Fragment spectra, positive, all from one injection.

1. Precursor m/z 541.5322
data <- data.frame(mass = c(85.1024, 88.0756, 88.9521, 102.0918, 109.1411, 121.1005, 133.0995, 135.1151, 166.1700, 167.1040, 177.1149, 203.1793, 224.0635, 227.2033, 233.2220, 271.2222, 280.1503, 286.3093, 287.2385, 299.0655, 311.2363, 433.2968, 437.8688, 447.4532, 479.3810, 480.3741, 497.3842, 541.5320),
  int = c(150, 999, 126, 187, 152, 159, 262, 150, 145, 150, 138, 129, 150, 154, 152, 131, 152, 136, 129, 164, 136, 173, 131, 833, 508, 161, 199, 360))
By mass alone: 102.0918 C5H12NO+, 88.0756 C4H10NO+. Elutes at 14.3 min.

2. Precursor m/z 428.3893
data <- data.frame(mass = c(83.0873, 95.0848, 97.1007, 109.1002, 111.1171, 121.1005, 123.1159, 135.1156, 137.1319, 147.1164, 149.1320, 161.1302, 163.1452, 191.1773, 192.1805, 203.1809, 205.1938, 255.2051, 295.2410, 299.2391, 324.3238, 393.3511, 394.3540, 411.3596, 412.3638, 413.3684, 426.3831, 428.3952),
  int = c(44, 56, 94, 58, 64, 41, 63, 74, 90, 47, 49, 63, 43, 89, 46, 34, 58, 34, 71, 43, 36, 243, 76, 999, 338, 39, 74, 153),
  ann = c(NA, "C7H11+", "C7H13+", "C8H13+", "C8H15+", NA, NA, NA, NA, "C11H15+", NA, NA, NA, NA, NA, NA, "C15H25+", NA, NA, NA, NA, "C29H45+ loss of H2O + NH3", NA, "C29H47O+ loss of NH3", NA, NA, NA, NA))
Likely formula C29H46O ([M+NH4]+, ion C29H50NO+). (p = 0.76). Elutes at 14.4 min.

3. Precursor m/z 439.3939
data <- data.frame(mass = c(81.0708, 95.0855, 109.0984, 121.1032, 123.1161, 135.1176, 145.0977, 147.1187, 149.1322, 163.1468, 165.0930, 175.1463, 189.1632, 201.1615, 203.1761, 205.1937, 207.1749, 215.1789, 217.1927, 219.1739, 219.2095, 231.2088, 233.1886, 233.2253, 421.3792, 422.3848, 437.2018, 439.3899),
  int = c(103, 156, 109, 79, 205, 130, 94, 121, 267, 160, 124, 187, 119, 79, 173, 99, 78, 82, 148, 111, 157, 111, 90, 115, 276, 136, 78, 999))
Composition C31H51O+; not identified further. This scan alone may not settle the call. Elutes at 14.5 min.

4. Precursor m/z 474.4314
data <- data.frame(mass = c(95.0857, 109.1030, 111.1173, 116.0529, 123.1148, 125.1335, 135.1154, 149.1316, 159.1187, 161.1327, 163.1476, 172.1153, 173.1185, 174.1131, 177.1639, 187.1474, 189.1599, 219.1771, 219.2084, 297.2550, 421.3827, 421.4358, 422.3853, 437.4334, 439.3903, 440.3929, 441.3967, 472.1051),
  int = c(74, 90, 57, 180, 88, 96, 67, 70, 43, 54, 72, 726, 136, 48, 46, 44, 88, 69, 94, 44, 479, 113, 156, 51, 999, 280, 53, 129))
Likely formula C31H52O2 ([M+NH4]+, ion C31H56NO2+). Elutes at 14.5 min.

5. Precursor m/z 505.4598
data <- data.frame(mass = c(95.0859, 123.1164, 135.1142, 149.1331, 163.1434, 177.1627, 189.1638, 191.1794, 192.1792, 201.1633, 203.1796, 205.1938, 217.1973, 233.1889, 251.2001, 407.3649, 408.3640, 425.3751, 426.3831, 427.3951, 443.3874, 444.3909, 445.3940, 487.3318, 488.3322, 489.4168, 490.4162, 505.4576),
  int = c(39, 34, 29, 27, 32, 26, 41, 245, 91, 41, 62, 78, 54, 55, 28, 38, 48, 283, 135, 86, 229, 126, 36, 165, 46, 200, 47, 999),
  ann = c("C7H11+", NA, NA, NA, NA, "C13H21+", "C14H21+", NA, NA, NA, "C15H23+", "C15H25+", NA, NA, NA, NA, NA, NA, NA, NA, NA, NA, NA, NA, NA, NA, NA, "C31H62NaO3+ (precursor)"))
Likely formula C31H62O3 ([M+Na]+, ion C31H62NaO3+). This ion alone may not settle the call. (p = 0.85). Elutes at 14.4 min.

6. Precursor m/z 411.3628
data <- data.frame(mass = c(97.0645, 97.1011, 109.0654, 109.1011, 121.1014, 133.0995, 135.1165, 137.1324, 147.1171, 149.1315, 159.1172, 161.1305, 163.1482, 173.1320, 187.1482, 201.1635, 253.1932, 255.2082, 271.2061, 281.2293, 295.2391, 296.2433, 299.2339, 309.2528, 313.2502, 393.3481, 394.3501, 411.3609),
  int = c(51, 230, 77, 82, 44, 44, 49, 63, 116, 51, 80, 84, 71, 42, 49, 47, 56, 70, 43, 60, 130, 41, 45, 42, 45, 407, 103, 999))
Composition C29H47O+; not identified further. Elutes at 14.4 min.

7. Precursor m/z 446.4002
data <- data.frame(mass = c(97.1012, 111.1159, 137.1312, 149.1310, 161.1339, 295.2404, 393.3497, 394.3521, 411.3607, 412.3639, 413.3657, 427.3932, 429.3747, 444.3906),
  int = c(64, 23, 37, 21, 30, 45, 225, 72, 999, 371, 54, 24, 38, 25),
  ann = c("C7H13+", NA, NA, NA, NA, NA, "C29H45+ loss of 2 H2O + NH3", NA, "C29H47O+ loss of H2O + NH3", NA, NA, NA, NA, NA))
Tentative composition C29H52NO2+. This ion alone may not settle the call. (p = 0.70). Elutes at 14.4 min.

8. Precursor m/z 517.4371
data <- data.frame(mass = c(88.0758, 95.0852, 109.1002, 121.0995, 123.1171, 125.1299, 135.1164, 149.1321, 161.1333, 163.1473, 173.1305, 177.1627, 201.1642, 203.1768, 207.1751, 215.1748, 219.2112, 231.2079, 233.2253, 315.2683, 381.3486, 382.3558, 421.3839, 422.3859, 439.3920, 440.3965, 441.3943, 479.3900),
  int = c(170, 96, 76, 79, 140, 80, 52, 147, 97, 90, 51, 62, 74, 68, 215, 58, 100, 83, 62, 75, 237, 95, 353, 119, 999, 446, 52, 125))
Candidate ion formulas, none certain: C32H57N2O3+ 0.57. The first would be C32H56N2O3 as [M+H]+. Assuming C32H57N2O3+: assigned ions: 439.3920 C31H51O+, 421.3839 C31H49+, 381.3486 C23H45N2O2+, 315.2683 C22H35O+, 233.2253 C17H29+, 219.2112 C16H27+, 215.1748 C11H23N2O2+, 207.1751 C14H23O+, 201.1642 C15H21+, 177.1627 C13H21+, 109.1002 C8H13+, 95.0852 C7H11+, 88.0758 C4H10NO+. Elutes at 14.5 min.

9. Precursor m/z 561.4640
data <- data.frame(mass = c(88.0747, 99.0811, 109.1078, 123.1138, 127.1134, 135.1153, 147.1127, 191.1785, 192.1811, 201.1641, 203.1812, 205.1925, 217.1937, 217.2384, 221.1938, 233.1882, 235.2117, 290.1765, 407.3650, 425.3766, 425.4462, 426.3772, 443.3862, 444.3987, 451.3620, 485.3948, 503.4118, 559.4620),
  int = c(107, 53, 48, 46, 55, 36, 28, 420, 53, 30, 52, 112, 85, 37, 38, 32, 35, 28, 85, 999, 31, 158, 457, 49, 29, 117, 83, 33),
  ann = c("C4H10NO+", "C6H11O+", NA, NA, NA, NA, NA, NA, NA, NA, NA, NA, "C16H25+", NA, NA, NA, NA, NA, "C25H47N2O2+ loss of C9H14O2", "C30H49O+ loss of C4H12N2O3", NA, NA, NA, NA, NA, NA, NA, NA))
Tentative composition C34H61N2O4+. (p = 0.58). Elutes at 14.4 min.

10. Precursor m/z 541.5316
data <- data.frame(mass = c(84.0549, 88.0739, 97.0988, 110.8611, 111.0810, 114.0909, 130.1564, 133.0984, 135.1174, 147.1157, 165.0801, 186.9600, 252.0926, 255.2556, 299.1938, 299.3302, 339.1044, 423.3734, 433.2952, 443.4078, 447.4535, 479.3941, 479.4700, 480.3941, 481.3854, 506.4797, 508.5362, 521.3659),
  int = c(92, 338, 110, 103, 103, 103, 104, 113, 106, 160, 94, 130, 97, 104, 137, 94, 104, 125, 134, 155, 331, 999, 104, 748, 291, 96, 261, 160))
By mass alone: 147.1157 C11H15+, 111.0810 C7H11O+, 84.0549 C3H6N3+. Elutes at 14.3 min.

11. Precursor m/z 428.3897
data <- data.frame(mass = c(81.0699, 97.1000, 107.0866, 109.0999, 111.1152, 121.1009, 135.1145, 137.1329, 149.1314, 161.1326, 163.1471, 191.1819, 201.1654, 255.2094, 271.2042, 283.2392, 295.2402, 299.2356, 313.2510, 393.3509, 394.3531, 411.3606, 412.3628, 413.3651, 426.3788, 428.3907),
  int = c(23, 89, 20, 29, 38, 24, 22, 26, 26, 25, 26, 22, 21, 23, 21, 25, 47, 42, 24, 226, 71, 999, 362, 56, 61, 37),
  ann = c(NA, NA, NA, NA, NA, NA, NA, NA, NA, NA, NA, NA, NA, NA, NA, NA, NA, "C21H31O+ loss of C8H19N", NA, "C29H45+ loss of H2O + NH3", NA, "C29H47O+ loss of NH3", NA, NA, NA, "C29H50NO+ (precursor)"))
Likely formula C29H46O ([M+NH4]+, ion C29H50NO+). (p = 0.77). Elutes at 14.4 min.

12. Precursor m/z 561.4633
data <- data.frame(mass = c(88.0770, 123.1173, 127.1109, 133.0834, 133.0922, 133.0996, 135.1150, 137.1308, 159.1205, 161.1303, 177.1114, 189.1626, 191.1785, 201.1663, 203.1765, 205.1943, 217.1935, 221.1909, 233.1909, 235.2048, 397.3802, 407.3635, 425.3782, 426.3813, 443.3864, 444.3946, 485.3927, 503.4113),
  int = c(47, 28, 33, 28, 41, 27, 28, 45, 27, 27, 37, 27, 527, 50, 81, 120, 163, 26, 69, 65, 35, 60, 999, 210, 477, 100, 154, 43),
  ann = c(NA, NA, NA, NA, NA, NA, NA, NA, NA, NA, NA, NA, NA, NA, NA, "C15H25+", "C16H25+", NA, "C16H25O+", "C16H27O+", NA, "C25H47N2O2+ loss of C9H14O2", "C30H49O+ loss of C4H12N2O3", NA, "C30H51O2+ loss of C4H10N2O2", NA, NA, "C32H55O4+ loss of C2H6N2"))
Tentative composition C34H61N2O4+. (p = 0.58). Elutes at 14.4 min.

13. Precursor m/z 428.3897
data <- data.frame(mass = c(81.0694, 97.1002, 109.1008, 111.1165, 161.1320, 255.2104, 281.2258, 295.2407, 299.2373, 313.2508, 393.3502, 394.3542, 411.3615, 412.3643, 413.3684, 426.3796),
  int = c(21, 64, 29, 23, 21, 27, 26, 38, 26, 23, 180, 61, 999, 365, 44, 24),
  ann = c(NA, "C7H13+", NA, NA, NA, NA, NA, NA, NA, NA, "C29H45+ loss of H2O + NH3", NA, "C29H47O+ loss of NH3", NA, NA, NA))
Likely formula C29H46O ([M+NH4]+, ion C29H50NO+). (p = 0.77). Elutes at 14.4 min.

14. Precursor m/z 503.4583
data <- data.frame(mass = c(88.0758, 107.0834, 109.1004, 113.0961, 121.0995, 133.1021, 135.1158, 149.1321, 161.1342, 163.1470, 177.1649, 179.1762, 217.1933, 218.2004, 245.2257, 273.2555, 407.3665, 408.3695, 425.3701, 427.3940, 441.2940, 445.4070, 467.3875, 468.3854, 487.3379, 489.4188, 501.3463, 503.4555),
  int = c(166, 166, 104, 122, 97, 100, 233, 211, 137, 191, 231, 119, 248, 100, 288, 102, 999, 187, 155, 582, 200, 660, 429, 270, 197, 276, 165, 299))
By mass alone: 113.0961 C7H13O+, 109.1004 C8H13+, 88.0758 C4H10NO+. Elutes at 14.3 min.

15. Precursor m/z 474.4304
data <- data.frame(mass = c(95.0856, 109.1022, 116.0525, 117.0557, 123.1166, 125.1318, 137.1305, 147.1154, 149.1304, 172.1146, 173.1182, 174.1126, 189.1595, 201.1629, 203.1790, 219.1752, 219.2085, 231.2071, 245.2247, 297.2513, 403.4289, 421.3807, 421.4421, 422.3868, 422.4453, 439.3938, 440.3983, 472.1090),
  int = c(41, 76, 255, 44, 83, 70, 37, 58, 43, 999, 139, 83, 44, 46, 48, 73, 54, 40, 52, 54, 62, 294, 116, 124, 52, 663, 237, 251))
Likely formula C31H52O2 ([M+NH4]+, ion C31H56NO2+). Elutes at 14.5 min.

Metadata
Source given for the study: eudicotyledons
Instrument: Maxis II q-TOF
Study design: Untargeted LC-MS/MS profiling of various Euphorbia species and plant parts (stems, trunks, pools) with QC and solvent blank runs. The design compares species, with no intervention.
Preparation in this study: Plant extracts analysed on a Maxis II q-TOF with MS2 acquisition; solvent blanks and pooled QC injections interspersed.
Data set: Various plant parts
Tags: Euphorbia, LC-MS
